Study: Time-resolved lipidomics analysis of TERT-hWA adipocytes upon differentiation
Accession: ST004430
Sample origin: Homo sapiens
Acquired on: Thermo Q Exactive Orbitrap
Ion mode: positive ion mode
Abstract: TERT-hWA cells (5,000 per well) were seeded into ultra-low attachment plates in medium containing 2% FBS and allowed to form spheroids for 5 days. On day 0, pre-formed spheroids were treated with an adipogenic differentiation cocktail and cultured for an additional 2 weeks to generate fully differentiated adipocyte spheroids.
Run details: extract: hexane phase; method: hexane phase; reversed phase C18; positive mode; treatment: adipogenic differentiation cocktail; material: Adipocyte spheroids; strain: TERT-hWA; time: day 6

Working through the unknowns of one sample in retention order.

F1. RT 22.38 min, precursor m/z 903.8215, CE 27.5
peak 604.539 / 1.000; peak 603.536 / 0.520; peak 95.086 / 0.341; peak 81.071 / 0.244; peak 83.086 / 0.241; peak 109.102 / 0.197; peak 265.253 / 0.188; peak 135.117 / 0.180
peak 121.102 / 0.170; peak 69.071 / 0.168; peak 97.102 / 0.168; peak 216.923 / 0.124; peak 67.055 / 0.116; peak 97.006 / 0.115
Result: The ion is C57H108NO6+. Class: Glycerolipids. The selected precursor is its M+1 isotope peak.

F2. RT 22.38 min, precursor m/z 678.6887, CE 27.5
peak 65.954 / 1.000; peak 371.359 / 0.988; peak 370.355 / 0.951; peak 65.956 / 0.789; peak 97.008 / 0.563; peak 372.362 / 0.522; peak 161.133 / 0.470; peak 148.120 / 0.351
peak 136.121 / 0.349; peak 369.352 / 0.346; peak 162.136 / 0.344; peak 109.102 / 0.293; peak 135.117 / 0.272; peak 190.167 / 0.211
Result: Low-mass fragments fit 161.133 C12H17+, 135.117 C10H15+, 109.102 C8H13+. Formula: undetermined. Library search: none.

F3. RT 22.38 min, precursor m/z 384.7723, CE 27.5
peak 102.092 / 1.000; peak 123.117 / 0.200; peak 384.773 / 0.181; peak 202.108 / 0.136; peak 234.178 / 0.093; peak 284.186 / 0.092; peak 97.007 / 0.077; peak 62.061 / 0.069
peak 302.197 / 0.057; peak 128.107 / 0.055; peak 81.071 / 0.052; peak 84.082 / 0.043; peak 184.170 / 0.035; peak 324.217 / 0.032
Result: Low-mass fragments fit 128.107 C7H14NO+, 123.117 C9H15+, 102.092 C5H12NO+, 81.071 C6H9+. Formula: undetermined. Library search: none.
